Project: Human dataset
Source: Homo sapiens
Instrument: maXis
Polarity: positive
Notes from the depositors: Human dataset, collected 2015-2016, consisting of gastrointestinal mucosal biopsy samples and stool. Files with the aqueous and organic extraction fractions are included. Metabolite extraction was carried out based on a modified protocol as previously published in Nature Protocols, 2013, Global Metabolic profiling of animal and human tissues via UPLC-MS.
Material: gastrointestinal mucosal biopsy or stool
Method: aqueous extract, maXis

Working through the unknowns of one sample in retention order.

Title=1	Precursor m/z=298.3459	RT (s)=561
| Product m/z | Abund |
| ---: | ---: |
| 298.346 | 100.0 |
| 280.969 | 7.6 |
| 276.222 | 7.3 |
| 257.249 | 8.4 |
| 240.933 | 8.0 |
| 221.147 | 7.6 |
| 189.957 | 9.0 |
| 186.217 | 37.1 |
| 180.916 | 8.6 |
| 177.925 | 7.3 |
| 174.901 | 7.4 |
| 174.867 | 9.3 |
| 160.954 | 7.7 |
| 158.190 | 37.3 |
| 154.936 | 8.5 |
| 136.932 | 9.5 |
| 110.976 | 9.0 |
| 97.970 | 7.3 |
Ion formula C20H44N+; adduct and structure open.

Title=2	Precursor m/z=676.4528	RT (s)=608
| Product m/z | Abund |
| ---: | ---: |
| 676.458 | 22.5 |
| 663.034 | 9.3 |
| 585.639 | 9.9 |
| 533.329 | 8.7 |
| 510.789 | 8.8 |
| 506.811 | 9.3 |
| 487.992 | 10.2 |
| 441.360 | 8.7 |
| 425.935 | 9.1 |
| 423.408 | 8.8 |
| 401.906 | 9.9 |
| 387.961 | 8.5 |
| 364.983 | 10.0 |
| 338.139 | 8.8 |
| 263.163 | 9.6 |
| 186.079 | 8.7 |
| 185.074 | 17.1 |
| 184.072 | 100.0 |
Tentative composition C35H67NO9P+. Likely class: Glycerophospholipids.
Annotated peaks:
  m/z 184.072 C5H15NO4P+
  m/z 263.163 C16H23O3+
  m/z 441.360 C26H49O5+
  m/z 676.458 C35H67NO9P+ (precursor)

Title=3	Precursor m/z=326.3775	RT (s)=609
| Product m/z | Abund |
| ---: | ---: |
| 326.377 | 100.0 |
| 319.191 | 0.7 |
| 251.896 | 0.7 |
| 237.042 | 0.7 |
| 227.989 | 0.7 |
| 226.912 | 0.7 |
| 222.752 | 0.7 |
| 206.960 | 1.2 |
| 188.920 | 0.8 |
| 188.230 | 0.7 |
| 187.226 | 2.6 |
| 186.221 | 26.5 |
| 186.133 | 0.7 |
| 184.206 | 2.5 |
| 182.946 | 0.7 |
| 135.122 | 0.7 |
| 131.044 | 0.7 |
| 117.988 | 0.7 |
[M]+ of C22H48N; a weak lead is Didecyl-dimethylammonium, CCCCCCCCCC[N+](C)(C)CCCCCCCCCC or something close to it. Likely class: Organonitrogen compounds.
Ranked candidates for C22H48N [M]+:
  58% Didecyl-dimethylammonium, CCCCCCCCCC[N+](C)(C)CCCCCCCCCC
  42% not listed
Annotated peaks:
  m/z 184.206 C12H26N+ (C10H22 lost)
  m/z 186.221 C12H28N+ (C10H20 lost)
  m/z 326.377 C22H48N+ (precursor)

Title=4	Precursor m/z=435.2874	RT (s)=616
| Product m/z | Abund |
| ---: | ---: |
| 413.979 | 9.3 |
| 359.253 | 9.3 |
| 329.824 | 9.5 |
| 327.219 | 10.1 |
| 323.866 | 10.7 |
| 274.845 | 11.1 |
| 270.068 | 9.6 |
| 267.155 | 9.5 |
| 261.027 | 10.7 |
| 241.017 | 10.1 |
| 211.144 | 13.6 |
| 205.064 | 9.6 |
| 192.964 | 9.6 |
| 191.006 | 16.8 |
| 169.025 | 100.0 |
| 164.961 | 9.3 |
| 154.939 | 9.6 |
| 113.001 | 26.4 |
Likely formula C22H43O6P ([M+H]+, ion C22H44O6P+). A better scan would help confirm this.
Ranked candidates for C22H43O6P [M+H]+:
  12% CCCCCCCCC=CCCCCCCC=COCC(O)COP(=O)(O)OC (in silico)
  88% not listed
Annotated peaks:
  m/z 169.025 C4H10O5P+
  m/z 211.144 C9H24O3P+

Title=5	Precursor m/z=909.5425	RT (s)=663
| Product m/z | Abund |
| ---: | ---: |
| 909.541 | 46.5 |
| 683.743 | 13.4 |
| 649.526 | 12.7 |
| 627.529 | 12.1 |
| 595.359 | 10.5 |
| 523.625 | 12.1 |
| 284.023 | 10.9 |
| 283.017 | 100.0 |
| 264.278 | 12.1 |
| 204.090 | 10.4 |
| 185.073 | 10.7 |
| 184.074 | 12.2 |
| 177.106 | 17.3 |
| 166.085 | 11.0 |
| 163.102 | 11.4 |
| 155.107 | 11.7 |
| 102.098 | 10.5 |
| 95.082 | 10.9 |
Likely the lipid PI 38:4 (C47H83O13P, [M+Na]+).
Annotated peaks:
  m/z 155.107 C9H15O2+
  m/z 909.541 C47H83NaO13P+ (precursor)

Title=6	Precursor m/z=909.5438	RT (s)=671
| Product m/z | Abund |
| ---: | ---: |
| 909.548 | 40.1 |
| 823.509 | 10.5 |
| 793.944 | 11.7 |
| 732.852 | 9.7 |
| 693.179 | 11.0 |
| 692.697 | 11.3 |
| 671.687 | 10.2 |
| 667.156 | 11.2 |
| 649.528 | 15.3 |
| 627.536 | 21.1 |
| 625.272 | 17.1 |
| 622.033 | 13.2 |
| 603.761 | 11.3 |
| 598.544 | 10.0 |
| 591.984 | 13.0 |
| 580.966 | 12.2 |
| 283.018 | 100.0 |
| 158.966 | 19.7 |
Likely formula C47H83O13P ([M+Na]+, ion C47H83NaO13P+). Likely class: Glycerophospholipids.
Annotated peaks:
  m/z 283.018 C6H13NaO9P+
  m/z 625.272 C29H47NaO11P+
  m/z 627.536 C41H71O4+
  m/z 909.548 C47H83NaO13P+ (precursor)

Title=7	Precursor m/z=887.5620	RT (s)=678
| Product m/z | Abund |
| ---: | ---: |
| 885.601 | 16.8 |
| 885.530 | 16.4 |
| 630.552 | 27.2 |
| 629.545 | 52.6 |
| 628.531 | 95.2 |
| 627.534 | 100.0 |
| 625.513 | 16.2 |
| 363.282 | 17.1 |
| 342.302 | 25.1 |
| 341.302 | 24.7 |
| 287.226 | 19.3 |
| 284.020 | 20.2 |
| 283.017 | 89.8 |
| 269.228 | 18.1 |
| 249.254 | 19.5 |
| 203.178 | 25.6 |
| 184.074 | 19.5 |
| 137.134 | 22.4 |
Likely the lipid PI 38:4 (C47H83O13P, [M+H]+).
Annotated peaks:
  m/z 203.178 C15H23+
  m/z 269.228 C20H29+
  m/z 341.302 C21H41O3+
  m/z 627.534 C41H71O4+

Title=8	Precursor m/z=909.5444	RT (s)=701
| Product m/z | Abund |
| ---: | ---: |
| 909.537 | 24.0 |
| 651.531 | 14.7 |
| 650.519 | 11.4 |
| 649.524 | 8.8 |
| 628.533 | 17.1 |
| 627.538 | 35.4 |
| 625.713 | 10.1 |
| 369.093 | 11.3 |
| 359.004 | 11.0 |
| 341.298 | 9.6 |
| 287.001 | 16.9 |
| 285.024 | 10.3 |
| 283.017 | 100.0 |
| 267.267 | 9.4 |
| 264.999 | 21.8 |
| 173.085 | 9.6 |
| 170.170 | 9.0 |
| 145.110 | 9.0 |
Likely the lipid PI 38:4 (C47H83O13P, [M+Na]+).
Annotated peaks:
  m/z 267.267 C18H35O+
  m/z 627.538 C36H77NaO4P+
  m/z 909.537 C47H83NaO13P+ (precursor)

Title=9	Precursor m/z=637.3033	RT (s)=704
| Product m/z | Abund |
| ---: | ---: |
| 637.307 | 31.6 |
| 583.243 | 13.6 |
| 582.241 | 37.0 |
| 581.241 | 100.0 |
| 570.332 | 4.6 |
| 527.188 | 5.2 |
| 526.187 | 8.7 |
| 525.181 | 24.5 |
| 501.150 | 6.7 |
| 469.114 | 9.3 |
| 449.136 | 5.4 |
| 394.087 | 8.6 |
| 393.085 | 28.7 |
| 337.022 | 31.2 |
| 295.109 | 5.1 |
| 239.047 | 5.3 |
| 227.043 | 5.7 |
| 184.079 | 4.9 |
Tentative composition C33H51O8P2+.
Ranked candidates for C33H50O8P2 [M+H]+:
  47% CC(C)(C)c1ccc(OP2(=O)OCC3(CO2)COP(=O)(Oc2ccc(C(C)(C)C)cc2C(C)(C)C)OC3)c(C(C)(C)C)c1
  53% not listed
Annotated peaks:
  m/z 393.085 C15H23O8P2+
  m/z 469.114 C21H27O8P2+ (C12H24 lost)
  m/z 525.181 C25H35O8P2+ (C8H16 lost)
  m/z 581.241 C29H43O8P2+ (C4H8 lost)
  m/z 637.307 C33H51O8P2+ (precursor)

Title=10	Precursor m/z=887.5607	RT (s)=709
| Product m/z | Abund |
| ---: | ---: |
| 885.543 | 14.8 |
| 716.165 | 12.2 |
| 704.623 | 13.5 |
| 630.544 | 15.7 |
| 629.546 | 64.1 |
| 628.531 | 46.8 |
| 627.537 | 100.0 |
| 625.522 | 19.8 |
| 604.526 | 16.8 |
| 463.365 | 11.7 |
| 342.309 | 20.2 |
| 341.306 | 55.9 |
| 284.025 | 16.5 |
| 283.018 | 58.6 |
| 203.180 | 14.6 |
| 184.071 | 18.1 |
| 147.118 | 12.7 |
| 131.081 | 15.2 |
Likely formula C47H83O13P ([M+H]+, ion C47H84O13P+). Likely class: Glycerophospholipids.
Annotated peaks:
  m/z 203.180 C15H23+
  m/z 283.018 C8H12O9P+
  m/z 341.306 C21H41O3+
  m/z 625.522 C41H69O4+
  m/z 627.537 C41H71O4+
  m/z 629.546 C41H73O4+

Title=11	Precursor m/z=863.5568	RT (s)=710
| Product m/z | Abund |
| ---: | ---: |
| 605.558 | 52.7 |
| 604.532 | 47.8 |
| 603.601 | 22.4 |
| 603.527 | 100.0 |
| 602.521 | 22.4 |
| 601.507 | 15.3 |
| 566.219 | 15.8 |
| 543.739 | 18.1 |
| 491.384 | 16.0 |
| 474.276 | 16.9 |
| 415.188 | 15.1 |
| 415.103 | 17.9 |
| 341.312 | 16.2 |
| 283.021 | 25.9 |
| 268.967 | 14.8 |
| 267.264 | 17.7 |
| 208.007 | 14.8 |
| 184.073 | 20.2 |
A weak lead: PI 36:2, C45H83O13P, [M+H]+. A better scan would help confirm this.
Annotated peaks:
  m/z 268.967 C6H6O10P+
  m/z 491.384 C27H56O5P+
  m/z 605.558 C36H78O4P+

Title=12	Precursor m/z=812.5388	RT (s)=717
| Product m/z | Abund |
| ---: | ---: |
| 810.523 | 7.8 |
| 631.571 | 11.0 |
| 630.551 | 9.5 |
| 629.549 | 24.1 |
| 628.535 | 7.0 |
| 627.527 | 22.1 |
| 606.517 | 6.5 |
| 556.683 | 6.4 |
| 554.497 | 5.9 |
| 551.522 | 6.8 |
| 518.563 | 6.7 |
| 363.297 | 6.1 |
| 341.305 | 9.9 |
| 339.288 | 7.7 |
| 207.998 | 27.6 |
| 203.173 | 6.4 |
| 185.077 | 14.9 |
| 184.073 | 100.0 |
Likely formula C44H78NO10P ([M+H]+, ion C44H79NO10P+). Likely class: Glycerophospholipids.
Annotated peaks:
  m/z 184.073 C5H15NO4P+
  m/z 339.288 C21H39O3+
  m/z 341.305 C21H41O3+
  m/z 518.563 C36H72N+
  m/z 629.549 C41H73O4+ (C3H6NO6P lost)

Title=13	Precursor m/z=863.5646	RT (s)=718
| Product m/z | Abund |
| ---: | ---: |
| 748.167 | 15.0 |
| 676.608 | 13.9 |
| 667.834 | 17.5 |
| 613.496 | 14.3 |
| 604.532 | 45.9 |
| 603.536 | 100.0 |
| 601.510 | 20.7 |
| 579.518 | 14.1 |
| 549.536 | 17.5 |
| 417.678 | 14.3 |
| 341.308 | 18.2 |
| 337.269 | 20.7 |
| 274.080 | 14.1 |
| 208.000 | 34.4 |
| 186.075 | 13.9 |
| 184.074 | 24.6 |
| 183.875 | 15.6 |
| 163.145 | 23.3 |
Likely formula C45H83O13P ([M+H]+, ion C45H84O13P+). Likely class: Glycerophospholipids.
Annotated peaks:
  m/z 549.536 C40H69+
  m/z 603.536 C39H71O4+
  m/z 613.496 C36H70O5P+

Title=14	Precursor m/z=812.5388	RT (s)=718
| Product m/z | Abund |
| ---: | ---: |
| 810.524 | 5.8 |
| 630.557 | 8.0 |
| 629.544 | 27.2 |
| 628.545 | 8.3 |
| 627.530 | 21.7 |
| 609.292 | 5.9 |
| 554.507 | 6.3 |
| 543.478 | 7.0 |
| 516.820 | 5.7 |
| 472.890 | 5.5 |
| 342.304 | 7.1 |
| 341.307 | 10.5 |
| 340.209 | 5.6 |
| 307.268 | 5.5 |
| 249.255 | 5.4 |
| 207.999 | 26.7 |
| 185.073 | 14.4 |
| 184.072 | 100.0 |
Likely formula C44H78NO10P ([M+H]+, ion C44H79NO10P+).
Annotated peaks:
  m/z 184.072 C5H15NO4P+
  m/z 207.999 C5H7NO6P+
  m/z 249.255 C18H33+
  m/z 340.209 C18H30NO5+
  m/z 543.478 C36H63O3+

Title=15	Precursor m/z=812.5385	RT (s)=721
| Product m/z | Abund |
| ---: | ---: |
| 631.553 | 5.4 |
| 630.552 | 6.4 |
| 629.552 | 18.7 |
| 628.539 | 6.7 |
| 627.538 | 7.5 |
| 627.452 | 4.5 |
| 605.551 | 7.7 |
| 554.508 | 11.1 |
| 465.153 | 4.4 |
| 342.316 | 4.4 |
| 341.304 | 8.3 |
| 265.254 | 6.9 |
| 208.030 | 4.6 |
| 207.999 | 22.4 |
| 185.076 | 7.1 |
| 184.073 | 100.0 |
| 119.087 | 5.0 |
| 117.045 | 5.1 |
Likely the lipid PS 38:4 (C44H78NO10P, [M+H]+).
Annotated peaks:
  m/z 119.087 C9H11+
  m/z 184.073 C5H15NO4P+
  m/z 207.999 C5H7NO6P+
  m/z 265.254 C18H33O+
  m/z 341.304 C21H41O3+
  m/z 342.316 C24H40N+
  m/z 605.551 C39H73O4+
  m/z 627.538 C41H71O4+ (C3H8NO6P lost)
  m/z 628.539 C37H75NO4P+ (C7H4O6 lost)
  m/z 629.552 C41H73O4+ (C3H6NO6P lost)

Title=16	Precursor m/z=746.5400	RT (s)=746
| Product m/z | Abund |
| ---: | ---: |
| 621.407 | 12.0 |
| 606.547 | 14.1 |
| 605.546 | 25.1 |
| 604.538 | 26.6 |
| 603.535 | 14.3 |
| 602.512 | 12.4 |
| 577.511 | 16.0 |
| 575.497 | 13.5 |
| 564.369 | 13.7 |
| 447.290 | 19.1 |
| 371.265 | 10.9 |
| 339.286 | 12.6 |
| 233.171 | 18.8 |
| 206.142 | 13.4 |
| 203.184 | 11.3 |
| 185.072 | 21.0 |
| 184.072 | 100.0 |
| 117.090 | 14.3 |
Formula: undetermined. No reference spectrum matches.

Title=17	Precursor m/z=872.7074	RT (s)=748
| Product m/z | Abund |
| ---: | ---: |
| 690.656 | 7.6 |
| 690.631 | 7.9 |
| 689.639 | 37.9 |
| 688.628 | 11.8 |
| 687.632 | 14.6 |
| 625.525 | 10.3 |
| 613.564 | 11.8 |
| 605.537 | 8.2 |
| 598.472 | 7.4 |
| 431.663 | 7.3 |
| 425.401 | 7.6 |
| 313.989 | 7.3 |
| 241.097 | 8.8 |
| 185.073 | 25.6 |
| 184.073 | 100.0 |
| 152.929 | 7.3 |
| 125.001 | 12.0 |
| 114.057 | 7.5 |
Likely formula C50H98NO8P ([M+H]+, ion C50H99NO8P+). Likely class: Glycerophospholipids.
Annotated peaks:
  m/z 125.001 C2H6O4P+
  m/z 184.073 C5H15NO4P+
  m/z 241.097 C12H18O3P+
  m/z 613.564 C38H78O3P+
  m/z 687.632 C45H83O4+ (C5H16NO4P lost)

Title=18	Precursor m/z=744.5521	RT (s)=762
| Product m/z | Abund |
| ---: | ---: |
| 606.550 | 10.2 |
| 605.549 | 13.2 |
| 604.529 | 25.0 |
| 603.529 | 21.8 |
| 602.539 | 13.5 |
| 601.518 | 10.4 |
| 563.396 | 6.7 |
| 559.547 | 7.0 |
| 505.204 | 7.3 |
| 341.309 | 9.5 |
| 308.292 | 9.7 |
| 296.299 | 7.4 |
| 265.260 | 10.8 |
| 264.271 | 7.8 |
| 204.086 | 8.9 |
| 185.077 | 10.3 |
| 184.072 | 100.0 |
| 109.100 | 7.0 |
Tentative composition C41H79NO8P+. Likely class: Glycerophospholipids.
Annotated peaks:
  m/z 109.100 C8H13+
  m/z 184.072 C5H15NO4P+
  m/z 204.086 C8H14NO5+
  m/z 308.292 C20H38NO+
  m/z 559.547 C38H71O2+ (C3H8NO6P lost)
  m/z 601.518 C39H69O4+ (C2H10NO4P lost)
  m/z 603.529 C39H71O4+ (C2H8NO4P lost)
  m/z 604.529 C38H70NO4+ (C3H9O4P lost)
  m/z 605.549 C39H73O4+ (C2H6NO4P lost)

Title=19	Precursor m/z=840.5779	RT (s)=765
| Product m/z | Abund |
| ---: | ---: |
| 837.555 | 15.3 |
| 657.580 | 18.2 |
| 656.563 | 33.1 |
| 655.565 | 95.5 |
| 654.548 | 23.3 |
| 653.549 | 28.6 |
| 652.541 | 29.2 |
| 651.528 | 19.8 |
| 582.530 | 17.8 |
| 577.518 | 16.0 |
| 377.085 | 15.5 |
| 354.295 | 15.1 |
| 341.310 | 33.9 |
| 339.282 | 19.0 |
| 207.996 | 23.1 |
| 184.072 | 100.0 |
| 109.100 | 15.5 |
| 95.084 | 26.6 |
A weak lead: PS 40:4, C46H82NO10P, [M+H]+.
Annotated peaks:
  m/z 109.100 C8H13+
  m/z 184.072 C5H15NO4P+
  m/z 577.518 C37H69O4+
  m/z 652.541 C39H75NO4P+ (C7H8O6 lost)
  m/z 655.565 C43H75O4+ (C3H8NO6P lost)
  m/z 657.580 C43H77O4+ (C3H6NO6P lost)

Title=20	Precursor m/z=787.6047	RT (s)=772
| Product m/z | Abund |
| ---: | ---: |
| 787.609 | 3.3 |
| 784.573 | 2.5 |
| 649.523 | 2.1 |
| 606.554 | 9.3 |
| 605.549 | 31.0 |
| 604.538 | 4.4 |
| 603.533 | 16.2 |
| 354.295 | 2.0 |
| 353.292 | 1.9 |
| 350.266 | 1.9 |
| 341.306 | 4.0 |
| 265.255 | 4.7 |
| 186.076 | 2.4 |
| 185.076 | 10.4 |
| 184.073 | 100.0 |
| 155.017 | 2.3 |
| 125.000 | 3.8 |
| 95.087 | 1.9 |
Tentative composition C44H85NO8P+. The selected precursor is its M+1 isotope peak.

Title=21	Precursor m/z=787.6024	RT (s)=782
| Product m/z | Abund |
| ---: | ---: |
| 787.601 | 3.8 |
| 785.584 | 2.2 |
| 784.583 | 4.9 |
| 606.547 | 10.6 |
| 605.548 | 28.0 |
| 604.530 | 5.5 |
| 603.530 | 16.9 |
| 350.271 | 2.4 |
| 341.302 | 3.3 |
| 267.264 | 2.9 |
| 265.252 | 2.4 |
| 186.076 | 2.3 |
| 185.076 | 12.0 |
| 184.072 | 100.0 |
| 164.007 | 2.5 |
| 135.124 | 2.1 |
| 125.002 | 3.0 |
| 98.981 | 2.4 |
Tentative composition C44H85NO8P+. The selected precursor is its M+1 isotope peak.

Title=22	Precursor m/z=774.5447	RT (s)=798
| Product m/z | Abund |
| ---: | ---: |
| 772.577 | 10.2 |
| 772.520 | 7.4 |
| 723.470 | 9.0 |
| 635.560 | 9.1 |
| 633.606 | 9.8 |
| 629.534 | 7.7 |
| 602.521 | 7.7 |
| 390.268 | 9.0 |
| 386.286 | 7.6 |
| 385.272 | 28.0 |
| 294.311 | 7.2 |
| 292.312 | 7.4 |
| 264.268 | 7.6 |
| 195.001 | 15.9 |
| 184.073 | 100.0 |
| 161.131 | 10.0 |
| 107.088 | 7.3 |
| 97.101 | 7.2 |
Tentative composition C45H77NO7P+. Likely class: Glycerophospholipids.
Annotated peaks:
  m/z 97.101 C7H13+
  m/z 161.131 C12H17+
  m/z 184.073 C5H15NO4P+
  m/z 264.268 C18H34N+

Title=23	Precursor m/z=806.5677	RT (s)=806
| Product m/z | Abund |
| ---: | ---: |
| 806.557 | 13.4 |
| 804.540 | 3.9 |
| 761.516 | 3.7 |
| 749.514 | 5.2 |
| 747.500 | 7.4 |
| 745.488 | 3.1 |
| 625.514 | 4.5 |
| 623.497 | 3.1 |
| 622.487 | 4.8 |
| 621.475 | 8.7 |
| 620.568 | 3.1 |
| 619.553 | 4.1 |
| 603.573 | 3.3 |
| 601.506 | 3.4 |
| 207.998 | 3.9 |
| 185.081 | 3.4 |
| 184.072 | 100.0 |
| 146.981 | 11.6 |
Likely formula C46H80NO8P ([M+H]+, ion C46H81NO8P+). Likely class: Glycerophospholipids.
Annotated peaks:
  m/z 184.072 C5H15NO4P+
  m/z 747.500 C43H72O8P+ (C3H9N lost)
  m/z 749.514 C43H74O8P+ (C3H7N lost)

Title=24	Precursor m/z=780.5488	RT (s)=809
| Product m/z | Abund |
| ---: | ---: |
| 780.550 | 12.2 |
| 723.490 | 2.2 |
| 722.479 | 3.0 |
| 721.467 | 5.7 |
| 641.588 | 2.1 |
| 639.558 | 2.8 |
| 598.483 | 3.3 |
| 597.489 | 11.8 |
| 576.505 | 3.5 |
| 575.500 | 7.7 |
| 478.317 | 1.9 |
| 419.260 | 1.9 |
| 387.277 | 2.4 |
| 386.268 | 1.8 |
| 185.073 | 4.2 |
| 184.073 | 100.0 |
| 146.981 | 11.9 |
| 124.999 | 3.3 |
Tentative composition C42H80NNaO8P+.
Annotated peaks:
  m/z 146.981 C2H5NaO4P+
  m/z 597.489 C39H65O4+ (C3H15NNaO4P lost)
  m/z 780.550 C42H80NNaO8P+ (precursor)

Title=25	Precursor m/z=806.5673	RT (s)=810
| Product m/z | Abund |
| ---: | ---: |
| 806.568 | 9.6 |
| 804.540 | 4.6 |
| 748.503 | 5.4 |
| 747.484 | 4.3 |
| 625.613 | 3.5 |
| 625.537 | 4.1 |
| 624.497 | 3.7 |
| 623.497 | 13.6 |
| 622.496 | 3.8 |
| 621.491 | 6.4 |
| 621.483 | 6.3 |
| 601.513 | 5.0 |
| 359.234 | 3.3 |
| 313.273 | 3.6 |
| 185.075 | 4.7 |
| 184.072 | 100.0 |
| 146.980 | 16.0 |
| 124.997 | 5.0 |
Likely formula C46H80NO8P ([M+H]+, ion C46H81NO8P+). Likely class: Glycerophospholipids.
Annotated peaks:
  m/z 184.072 C5H15NO4P+
  m/z 621.491 C41H65O4+ (C5H16NO4P lost)
  m/z 806.568 C46H81NO8P+ (precursor)
